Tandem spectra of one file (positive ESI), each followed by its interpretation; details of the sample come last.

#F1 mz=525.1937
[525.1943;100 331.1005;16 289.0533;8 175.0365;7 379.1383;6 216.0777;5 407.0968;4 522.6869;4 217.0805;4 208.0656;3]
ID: Best ion formula, uncertain: C25H33O12+. This scan alone may not settle the call. It comes off at 2.8 min.

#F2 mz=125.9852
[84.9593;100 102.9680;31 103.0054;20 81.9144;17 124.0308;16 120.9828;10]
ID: Likely calcium adduct ion: CaC3H4NO2+. (p = 0.65). It comes off at 2.5 min.

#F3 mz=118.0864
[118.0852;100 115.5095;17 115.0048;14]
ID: Composition C5H12NO2+; not identified further. This scan alone may not settle the call. It comes off at 2.4 min.

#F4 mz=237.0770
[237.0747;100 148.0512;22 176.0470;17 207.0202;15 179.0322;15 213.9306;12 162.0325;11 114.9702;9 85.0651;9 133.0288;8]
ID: Composition C12H13O5+; not identified further. This scan alone may not settle the call. It comes off at 3.3 min.

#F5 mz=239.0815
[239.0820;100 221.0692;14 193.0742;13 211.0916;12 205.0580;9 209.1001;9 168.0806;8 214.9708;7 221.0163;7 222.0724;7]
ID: Ion C14H11N2O2+, likely [M+H]+ of C14H10N2O2; structure open. It comes off at 3.3 min.

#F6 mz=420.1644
[258.1138;100 [C15H16NO3+ (loss of C6H10O5)] 242.1168;96 [C15H16NO2+ (loss of C6H10O6)] 260.1270;64 [C15H18NO3+ (loss of C6H8O5)] 188.0703;43 [C11H10NO2+] 121.0633;28 [C8H9O+] 121.0280;24 [C7H5O2+] 210.0959;24 [C7H16NO6+] 300.0838;23 418.1892;22 212.0723;22 [C13H10NO2+]]
ID: Best ion formula, uncertain: C21H26NO8+. (p = 0.63). It comes off at 2.2 min.

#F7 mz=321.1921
[321.1950;100 [C16H25N4O3+ (precursor)] 177.0546;68 [C10H9O3+ (loss of C6H16N4)] 145.0267;16 178.0626;11 281.0786;10 128.1155;10 247.1441;10 [C14H19N2O2+ (loss of C2H6N2O)] 259.0993;7 207.0691;6 265.1505;6]
ID: Ion C16H25N4O3+, likely [M+H]+ of C16H24N4O3; structure open. Likely class: Cinnamic acids and derivatives. (p = 0.86). It comes off at 1.9 min.
Candidates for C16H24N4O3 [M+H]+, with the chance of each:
COc1cc(C=CC(=O)NCCCCCNC(=N)N)ccc1O (in silico) (0.20)
COc1cc(C=CC(=O)NCCCCN(C)C(=N)N)ccc1O (in silico) (0.03)
other (0.77)

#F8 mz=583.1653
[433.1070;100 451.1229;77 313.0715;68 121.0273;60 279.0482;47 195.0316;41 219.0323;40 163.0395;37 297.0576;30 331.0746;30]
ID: Best ion formula, uncertain: C26H31O15+. It comes off at 1.8 min.

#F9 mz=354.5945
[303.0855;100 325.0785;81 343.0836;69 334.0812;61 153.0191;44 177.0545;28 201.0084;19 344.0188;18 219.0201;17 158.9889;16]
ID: No annotation. It comes off at 2.7 min.

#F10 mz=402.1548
[240.1019;100 [C15H14NO2+ (loss of C6H10O5)] 105.0344;37 [C7H5O+] 374.0807;16 203.1892;9 293.0983;7 140.0722;7 241.1050;7 366.0498;7 351.1155;7 402.1501;7 [C21H24NO7+ (precursor)]]
ID: Best ion formula, uncertain: C21H24NO7+. (p = 0.57). It comes off at 2.3 min.

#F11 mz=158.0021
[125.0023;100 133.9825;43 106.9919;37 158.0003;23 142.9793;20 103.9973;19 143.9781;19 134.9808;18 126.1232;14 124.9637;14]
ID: Likely inorganic or metal-containing ion. (p = 0.80). It comes off at 3.2 min.

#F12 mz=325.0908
[163.0381;100 [C9H7O3+ (loss of C6H10O5)] 236.0896;12 164.0450;11 325.0902;10 [C15H17O8+ (precursor)] 314.0864;9 323.1277;8 177.0575;7 159.1177;7 [C12H15+ (loss of C3H2O8)] 85.0372;7 290.1017;7]
ID: Best ion formula, uncertain: C15H17O8+. (p = 0.58). It comes off at 1.5 min.

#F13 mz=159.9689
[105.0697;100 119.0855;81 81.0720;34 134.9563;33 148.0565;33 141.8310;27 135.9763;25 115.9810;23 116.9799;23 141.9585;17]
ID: Losses from the precursor: H2O to 141.9585. It comes off at 1.8 min.

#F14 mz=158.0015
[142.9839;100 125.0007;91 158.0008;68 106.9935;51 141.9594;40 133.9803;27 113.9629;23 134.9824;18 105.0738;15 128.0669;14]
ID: Likely inorganic or metal-containing ion. This scan alone may not settle the call. (p = 0.72). It comes off at 0.8 min.

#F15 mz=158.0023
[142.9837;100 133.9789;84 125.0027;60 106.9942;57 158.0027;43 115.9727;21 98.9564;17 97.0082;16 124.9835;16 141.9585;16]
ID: Likely inorganic or metal-containing ion. (p = 0.80). It comes off at 2.1 min.

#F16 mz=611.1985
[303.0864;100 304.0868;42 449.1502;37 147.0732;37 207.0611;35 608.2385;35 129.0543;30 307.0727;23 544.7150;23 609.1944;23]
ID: Tentatively Hesperidin, COc1ccc(C2CC(=O)c3c(O)cc(OC4OC(COC5OC(C)C(O)C(O)C5O)C(O)C(O)C4O)cc3O2)cc1O or a related isomer (C28H34O15, [M+H]+). It comes off at 2.2 min.

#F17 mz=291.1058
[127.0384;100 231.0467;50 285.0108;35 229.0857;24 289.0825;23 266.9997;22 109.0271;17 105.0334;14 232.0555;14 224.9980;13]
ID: Composition C12H19O8+; not identified further. This scan alone may not settle the call. Much of the strong signal is not assigned to this ion. It comes off at 1.4 min.

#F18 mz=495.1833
[495.1826;100 [C22H32NaO11+ (precursor)] 289.0530;30 311.1445;5 [C14H24NaO6+ (loss of C8H8O5)] 290.0594;4 189.1261;4 287.0301;4 207.0779;4 [C13H12NaO+] 121.0984;3 265.0815;3 245.0642;3]
ID: Best ion formula, uncertain: C22H32NaO11+. (p = 0.58). It comes off at 2.2 min.

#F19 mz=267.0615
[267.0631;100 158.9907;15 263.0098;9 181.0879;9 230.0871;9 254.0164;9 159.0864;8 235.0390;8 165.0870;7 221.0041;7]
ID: Composition C14H12NaO4+; not identified further. Another ion of the same compound would help confirm this. It comes off at 3.4 min.

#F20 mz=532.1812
[385.1273;100 [C21H21O7+ (loss of C5H9NO4)] 367.1194;76 [C21H19O6+ (loss of C5H11NO5)] 201.0555;66 [C12H9O3+] 213.0551;50 [C13H9O3+] 335.0891;46 [C20H15O5+ (loss of C6H15NO6)] 532.1783;26 [C26H30NO11+ (precursor)] 177.0552;25 [C10H9O3+] 386.1305;25 368.1348;23 [C17H22NO8+ (loss of C9H8O3)] 355.1134;22]
ID: Best ion formula, uncertain: C26H30NO11+. (p = 0.84). It comes off at 2.9 min.

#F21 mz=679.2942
[351.1423;100 247.1278;32 352.1454;23 677.1716;17 265.1426;10 353.1158;8 431.1787;6 [C16H31O13+] 676.9762;5 133.0665;5 502.6560;5]
ID: Best ion formula, uncertain: C32H48NaO14+. (p = 0.60). It comes off at 2.6 min.

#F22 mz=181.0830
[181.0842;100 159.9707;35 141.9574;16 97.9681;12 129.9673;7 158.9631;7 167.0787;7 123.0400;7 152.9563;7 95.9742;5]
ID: Likely inorganic or metal-containing ion. This scan alone may not settle the call. (p = 0.74). It comes off at 1.3 min.

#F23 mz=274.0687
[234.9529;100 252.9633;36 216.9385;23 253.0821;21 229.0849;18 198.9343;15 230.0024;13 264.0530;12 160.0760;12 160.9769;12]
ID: Best ion formula, uncertain: C12H13NNaO5+. Another ion of the same compound would help confirm this. Much of the strong signal is not assigned to this ion. It comes off at 1.8 min.

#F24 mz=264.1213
[229.0874;100 [C14H13O3+ (loss of H2O + NH3)] 230.0906;50 187.0392;34 [C11H7O3+ (loss of C3H11NO)] 131.0530;23 231.0876;21 175.0358;18 135.0636;13 [C5H11O4+ (loss of C9H7N)] 245.0805;13 237.0831;12 246.0726;11]
ID: Composition C14H18NO4+; not identified further. This scan alone may not settle the call. (p = 0.94). It comes off at 2.9 min.

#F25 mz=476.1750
[152.0710;100 [C8H10NO2+] 134.0596;41 [C8H8NO+] 183.1388;11 [C11H19O2+] 251.0750;10 [C9H15O8+] 153.0744;9 347.0833;8 284.0470;8 316.0764;7 135.0486;7 269.0753;7]
ID: Ion C20H30NO12+, likely [M+H]+ of C20H29NO12; structure open. (p = 0.80). It comes off at 2.0 min.
Candidates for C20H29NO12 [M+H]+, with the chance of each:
NC(=O)C(OC1OC(COC2OC(CO)C(O)C(O)C2O)C(O)C(O)C1O)c1ccccc1 (0.20)
other (0.80)

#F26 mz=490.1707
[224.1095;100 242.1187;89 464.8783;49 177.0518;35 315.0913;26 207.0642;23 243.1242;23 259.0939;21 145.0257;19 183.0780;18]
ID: Best ion formula, uncertain: C24H28NO10+. This scan alone may not settle the call. Much of the strong signal is not assigned to this ion. It comes off at 3.0 min.

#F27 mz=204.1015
[111.0432;100 [C6H7O2+ (loss of C6H7N)] 94.0644;41 [C6H8N+ (loss of C6H6O2)] 204.0989;36 112.0482;14 116.9707;12 182.9820;11 160.9788;10 177.0026;10 159.1178;9 197.0328;8]
ID: Ion C12H14NO2+, likely [M+H]+ of C12H13NO2; structure open. (p = 0.81). It comes off at 2.6 min.

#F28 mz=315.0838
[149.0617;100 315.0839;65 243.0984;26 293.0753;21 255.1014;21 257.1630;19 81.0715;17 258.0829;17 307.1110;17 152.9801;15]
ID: Best ion formula, uncertain: C15H16NaO6+. This scan alone may not settle the call. Much of the strong signal is not assigned to this ion. It comes off at 3.3 min.

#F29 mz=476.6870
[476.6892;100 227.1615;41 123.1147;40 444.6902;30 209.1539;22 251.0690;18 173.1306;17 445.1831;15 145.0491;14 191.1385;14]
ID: Unassigned. It comes off at 2.7 min.

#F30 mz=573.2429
[573.2408;100 [C29H37N2O10+ (precursor)] 160.0752;52 [C10H10NO+] 207.0619;44 [C6H11N2O6+] 175.0397;37 [C10H7O3+] 81.0683;21 [C6H9+] 390.7524;17 521.7643;17 356.9262;16 115.0510;15 [C4H7N2O2+] 308.0373;15]
ID: Best ion formula, uncertain: C29H37N2O10+. This scan alone may not settle the call. (p = 0.73). It comes off at 2.4 min.

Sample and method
Species: Citrus sinensis
Instrument: maXis 4G
Preparation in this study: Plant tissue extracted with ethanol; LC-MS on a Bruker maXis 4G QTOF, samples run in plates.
Sample: genotype: rootstock: Sour Orange; health: Survivor; hlb disease rating: 1.5; material: Roots; strain: Parson Brown
Title: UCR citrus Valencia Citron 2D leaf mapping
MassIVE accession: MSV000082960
